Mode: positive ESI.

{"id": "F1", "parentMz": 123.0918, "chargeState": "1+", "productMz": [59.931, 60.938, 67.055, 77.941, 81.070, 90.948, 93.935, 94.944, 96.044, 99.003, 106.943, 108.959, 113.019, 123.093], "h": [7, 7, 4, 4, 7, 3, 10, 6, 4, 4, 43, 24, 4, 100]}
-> No confident match or formula. RT = 641 s

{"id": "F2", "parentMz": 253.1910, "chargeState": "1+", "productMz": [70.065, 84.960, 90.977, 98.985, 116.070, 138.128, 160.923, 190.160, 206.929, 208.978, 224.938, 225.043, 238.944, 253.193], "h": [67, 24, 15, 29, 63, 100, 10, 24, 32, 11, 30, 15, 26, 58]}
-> Formula candidates: C14H25N2O2+ 0.64. Top candidate: [M+H]+ of C14H24N2O2. Under C14H25N2O2+: assigned ions: 190.160 C13H20N+, 138.128 C9H16N+, 116.070 C5H10NO2+, 70.065 C4H8N+. RT = 644 s

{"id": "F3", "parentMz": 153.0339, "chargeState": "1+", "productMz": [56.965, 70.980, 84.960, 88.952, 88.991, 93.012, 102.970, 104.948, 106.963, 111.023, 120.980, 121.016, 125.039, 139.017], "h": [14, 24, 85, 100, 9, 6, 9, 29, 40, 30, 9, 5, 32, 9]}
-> Neutral losses: CO to 125.039, C2H2O to 111.023. RT = 647 s

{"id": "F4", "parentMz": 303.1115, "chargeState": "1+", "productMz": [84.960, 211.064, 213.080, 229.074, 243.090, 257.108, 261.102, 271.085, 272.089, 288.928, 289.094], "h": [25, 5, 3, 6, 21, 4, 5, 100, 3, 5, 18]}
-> Probably not a sample metabolite as such: calcium adduct ion, CaC12H23O6+. RT = 652 s

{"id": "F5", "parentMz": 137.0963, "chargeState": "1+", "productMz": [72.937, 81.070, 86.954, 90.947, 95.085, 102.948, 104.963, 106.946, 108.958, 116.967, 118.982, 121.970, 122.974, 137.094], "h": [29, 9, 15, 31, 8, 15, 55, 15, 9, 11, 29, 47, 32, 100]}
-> Tentative composition C9H13O+. This spectrum alone may not be enough to confirm it. RT = 653 s

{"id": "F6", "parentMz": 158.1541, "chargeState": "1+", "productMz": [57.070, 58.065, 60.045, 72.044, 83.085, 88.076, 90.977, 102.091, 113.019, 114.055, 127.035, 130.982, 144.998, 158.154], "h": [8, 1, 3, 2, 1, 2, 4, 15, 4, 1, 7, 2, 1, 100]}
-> Tentative composition C9H20NO+. RT = 654 s.
Peak assignments: 57.070 C4H9+ | 58.065 C3H8N+ | 60.045 C2H6NO+ | 72.044 C3H6NO+ | 83.085 C6H11+ | 88.076 C4H10NO+ | 102.091 C5H12NO+ | 158.154 C9H20NO+ (precursor)

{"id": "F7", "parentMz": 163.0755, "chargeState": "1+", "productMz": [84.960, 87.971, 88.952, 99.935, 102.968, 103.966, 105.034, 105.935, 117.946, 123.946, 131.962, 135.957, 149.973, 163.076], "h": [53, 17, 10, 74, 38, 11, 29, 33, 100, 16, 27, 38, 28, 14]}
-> Reads as inorganic or metal-containing ion. RT = 658 s

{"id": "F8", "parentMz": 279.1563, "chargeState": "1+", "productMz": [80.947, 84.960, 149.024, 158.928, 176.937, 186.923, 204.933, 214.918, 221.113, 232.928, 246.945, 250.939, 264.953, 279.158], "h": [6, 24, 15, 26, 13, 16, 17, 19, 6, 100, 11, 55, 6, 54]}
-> Reads as inorganic or metal-containing ion. RT = 661 s

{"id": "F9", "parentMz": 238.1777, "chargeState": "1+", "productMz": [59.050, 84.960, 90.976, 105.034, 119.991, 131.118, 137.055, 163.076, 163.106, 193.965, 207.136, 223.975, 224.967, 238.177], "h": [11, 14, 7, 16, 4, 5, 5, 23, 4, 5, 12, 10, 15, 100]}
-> Composition C12H25NNaO2+; not identified further. This ion alone may not settle the call. RT = 665 s

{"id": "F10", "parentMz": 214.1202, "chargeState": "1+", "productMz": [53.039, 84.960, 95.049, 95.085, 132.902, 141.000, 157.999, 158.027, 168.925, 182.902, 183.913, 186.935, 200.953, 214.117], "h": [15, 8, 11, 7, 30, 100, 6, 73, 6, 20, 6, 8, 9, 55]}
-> Not annotated. RT = 670 s

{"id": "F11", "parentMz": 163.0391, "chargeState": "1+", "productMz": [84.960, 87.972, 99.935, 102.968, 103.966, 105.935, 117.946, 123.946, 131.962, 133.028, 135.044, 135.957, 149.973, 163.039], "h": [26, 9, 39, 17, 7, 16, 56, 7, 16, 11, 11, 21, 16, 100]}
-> Reads as inorganic or metal-containing ion. RT = 677 s

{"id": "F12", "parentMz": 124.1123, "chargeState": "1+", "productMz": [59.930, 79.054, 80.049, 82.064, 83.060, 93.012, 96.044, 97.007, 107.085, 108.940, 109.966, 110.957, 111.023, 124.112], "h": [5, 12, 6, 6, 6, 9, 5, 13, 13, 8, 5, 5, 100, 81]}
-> Tentative composition C8H14N+. RT = 682 s

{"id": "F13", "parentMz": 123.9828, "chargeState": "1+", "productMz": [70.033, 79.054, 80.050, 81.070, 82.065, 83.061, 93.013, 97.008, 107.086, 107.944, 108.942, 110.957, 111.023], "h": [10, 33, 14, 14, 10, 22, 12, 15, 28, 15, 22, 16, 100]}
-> No confident match or formula. RT = 682 s

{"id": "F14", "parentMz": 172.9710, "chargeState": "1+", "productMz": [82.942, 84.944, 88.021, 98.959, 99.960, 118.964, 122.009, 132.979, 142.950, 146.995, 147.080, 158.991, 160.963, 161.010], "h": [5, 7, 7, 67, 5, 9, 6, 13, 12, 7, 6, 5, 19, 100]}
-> Reads as inorganic or metal-containing ion. RT = 683 s

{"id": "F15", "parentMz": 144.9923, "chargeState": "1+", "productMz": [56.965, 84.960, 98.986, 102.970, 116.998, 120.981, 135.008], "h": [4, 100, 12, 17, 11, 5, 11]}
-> Reads as inorganic or metal-containing ion. RT = 688 s

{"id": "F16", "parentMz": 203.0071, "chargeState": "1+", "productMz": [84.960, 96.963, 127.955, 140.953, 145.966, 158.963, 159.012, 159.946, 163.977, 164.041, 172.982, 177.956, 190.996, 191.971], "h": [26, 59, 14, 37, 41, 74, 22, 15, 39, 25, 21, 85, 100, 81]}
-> Reads as inorganic or metal-containing ion. RT = 693 s

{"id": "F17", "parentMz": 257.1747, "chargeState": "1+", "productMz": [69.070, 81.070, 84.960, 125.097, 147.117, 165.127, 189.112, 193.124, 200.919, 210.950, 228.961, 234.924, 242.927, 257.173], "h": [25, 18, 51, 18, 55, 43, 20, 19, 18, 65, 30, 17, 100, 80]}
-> Neutral losses: C5H8 to 189.112. RT = 695 s

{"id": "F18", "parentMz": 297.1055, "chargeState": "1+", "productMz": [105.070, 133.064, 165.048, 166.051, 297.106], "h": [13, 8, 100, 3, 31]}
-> Tentative composition C17H17N2OS+. RT = 696 s.
Peak assignments: 105.070 C8H9+ | 133.064 C9H9O+ | 165.048 C8H9N2S+ | 297.106 C17H17N2OS+ (precursor)

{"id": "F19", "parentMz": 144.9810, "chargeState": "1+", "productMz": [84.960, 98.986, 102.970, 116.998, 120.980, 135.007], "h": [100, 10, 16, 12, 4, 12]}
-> Reads as inorganic or metal-containing ion. RT = 700 s

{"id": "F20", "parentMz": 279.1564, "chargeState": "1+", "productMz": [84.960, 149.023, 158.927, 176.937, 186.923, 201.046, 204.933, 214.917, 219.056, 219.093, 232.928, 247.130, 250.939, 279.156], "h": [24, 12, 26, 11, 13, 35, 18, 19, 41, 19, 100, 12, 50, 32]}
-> Reads as inorganic or metal-containing ion. RT = 718 s

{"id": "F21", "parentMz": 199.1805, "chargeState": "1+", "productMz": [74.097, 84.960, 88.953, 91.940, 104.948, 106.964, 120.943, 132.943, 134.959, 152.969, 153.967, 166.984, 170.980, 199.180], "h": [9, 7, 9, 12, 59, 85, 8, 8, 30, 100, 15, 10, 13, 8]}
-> Reads as inorganic or metal-containing ion. RT = 721 s

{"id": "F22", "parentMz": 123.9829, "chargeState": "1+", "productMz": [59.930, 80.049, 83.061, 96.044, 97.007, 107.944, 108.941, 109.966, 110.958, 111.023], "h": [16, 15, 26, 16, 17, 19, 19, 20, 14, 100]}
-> No annotation. RT = 722 s

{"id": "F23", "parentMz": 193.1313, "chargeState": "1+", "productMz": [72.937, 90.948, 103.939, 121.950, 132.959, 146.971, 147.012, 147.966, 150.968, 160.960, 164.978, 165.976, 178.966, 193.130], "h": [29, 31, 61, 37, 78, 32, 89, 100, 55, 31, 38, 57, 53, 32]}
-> Reads as inorganic or metal-containing ion. RT = 722 s

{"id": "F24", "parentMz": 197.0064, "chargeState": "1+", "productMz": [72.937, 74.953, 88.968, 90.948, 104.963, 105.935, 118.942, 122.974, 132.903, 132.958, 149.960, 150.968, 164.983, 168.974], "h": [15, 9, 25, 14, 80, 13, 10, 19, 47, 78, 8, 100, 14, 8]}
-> Reads as inorganic or metal-containing ion. RT = 729 s

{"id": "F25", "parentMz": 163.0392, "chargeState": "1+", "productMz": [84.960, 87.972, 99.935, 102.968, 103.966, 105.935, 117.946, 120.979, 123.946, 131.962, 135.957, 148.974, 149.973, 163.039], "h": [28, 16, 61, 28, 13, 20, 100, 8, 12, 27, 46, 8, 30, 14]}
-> Reads as inorganic or metal-containing ion. RT = 735 s

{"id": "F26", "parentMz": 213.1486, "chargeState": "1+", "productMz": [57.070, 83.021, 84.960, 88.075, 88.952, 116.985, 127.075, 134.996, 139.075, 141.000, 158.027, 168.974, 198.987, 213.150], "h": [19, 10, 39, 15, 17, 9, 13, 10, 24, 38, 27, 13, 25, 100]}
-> Unknown. RT = 736 s

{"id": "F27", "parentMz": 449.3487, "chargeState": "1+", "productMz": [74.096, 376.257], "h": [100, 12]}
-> Formula candidates: C25H45N4O3+ 0.12. RT = 747 s

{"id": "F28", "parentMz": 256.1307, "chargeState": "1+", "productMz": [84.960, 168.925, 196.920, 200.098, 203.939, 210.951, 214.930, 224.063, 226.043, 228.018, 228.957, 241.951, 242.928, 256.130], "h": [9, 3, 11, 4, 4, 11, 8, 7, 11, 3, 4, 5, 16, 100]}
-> No confident match or formula. RT = 748 s

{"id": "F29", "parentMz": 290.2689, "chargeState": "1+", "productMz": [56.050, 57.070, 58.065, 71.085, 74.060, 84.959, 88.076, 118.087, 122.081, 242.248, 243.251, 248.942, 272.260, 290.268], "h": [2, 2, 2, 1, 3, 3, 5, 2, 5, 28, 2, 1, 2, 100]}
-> C16H36NO3+; most likely C16H35NO3 as [M+H]+. No structure assigned. Likely class: Organonitrogen compounds. RT = 749 s.
Peak assignments: 56.050 C3H6N+ | 57.070 C4H9+ | 58.065 C3H8N+ | 74.060 C3H8NO+ | 88.076 C4H10NO+ | 118.087 C5H12NO2+ | 122.081 C4H12NO3+ | 242.248 C15H32NO+ | 290.268 C16H36NO3+ (precursor)
Candidates for C16H35NO3 [M+H]+, with the chance of each: N,N-bis(2-hydroxyethyl)dodecan-1-amine oxide, CCCCCCCCCCCC[N+]([O-])(CCO)CCO, p=0.49 | something else, p=0.51

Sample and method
Organism: Mus musculus
Mass spectrometer: Q Exactive HF
Study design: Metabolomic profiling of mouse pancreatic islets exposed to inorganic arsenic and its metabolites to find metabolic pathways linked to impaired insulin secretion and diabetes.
Material: pancreatic islets
Study: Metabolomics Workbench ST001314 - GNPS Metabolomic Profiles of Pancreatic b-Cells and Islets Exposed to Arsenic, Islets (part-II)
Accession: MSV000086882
